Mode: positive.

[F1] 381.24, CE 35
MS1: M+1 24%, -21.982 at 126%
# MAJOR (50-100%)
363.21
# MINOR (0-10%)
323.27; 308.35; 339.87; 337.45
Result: Best ion formula, uncertain: C25H33O3+. The call may need more than this one scan. Retention 81.5 min.

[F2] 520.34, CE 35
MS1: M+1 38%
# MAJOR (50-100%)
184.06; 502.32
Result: Best ion formula, uncertain: C26H51NO7P+. The call may need more than this one scan. Retention 81.7 min.

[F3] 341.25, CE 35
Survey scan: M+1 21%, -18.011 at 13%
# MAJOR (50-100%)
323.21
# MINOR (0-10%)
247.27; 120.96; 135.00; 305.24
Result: Best ion formula, uncertain: C23H33O2+. The call may need more than this one scan. Retention 81.8 min.

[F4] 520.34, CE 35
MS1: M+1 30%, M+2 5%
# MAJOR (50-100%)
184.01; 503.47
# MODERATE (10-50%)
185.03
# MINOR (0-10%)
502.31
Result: Best ion formula, uncertain: C26H51NO7P+. The call may need more than this one scan. Retention 81.9 min.

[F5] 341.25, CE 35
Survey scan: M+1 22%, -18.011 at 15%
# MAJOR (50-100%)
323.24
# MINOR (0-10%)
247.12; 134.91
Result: Best ion formula, uncertain: C23H33O2+. The call may need more than this one scan. Retention 81.9 min.

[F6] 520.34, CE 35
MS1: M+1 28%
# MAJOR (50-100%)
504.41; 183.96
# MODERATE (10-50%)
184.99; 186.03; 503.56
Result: Best ion formula, uncertain: C26H51NO7P+. The call may need more than this one scan. Retention 81.9 min.

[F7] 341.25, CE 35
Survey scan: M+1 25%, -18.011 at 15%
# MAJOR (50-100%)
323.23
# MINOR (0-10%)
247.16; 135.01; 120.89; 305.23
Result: Best ion formula, uncertain: C23H33O2+. The call may need more than this one scan. Retention 82.3 min.

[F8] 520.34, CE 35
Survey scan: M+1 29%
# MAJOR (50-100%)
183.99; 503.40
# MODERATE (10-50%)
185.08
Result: Best ion formula, uncertain: C26H51NO7P+. The call may need more than this one scan. Retention 82.3 min.

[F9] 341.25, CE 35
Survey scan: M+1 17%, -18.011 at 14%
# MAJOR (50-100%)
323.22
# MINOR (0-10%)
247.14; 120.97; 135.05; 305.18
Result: Best ion formula, uncertain: C23H33O2+. The call may need more than this one scan. Retention 82.4 min.

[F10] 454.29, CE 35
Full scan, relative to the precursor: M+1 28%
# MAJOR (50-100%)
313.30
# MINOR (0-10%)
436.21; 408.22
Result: Best ion formula, uncertain: C21H45NO7P+. The call may need more than this one scan. Retention 82.4 min.

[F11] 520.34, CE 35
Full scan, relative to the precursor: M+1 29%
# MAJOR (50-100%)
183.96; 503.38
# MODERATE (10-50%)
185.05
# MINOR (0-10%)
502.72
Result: Tentatively the lipid LPC 18:2 (C26H50NO7P, [M+H]+). The call may need more than this one scan. Retention 82.4 min.

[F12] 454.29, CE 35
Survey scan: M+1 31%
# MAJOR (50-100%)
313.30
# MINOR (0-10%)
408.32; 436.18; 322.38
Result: Best ion formula, uncertain: C21H45NO7P+. The call may need more than this one scan. Retention 82.4 min.

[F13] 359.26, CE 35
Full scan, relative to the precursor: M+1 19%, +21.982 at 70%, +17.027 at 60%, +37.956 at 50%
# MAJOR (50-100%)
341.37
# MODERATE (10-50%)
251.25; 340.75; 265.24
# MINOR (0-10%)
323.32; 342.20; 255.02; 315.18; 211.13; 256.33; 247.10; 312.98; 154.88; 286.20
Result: Best ion formula, uncertain: C23H35O3+. The call may need more than this one scan. Retention 82.6 min.

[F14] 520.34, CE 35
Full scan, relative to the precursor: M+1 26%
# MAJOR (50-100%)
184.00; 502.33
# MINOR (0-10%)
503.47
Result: Best ion formula, uncertain: C26H51NO7P+. The call may need more than this one scan. Retention 82.8 min.

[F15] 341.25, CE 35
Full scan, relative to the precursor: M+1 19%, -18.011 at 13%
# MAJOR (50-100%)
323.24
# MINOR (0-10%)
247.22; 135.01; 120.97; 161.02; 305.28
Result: Best ion formula, uncertain: C23H33O2+. The call may need more than this one scan. Retention 82.9 min.

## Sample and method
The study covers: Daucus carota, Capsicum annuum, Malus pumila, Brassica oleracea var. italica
Instrument: LTQ-FT (Thermo Fisher Scientific)
Sample: tissue: peeled bulb; isolate: KDRI2022_SE62_KP012; organism: Allium cepa
Data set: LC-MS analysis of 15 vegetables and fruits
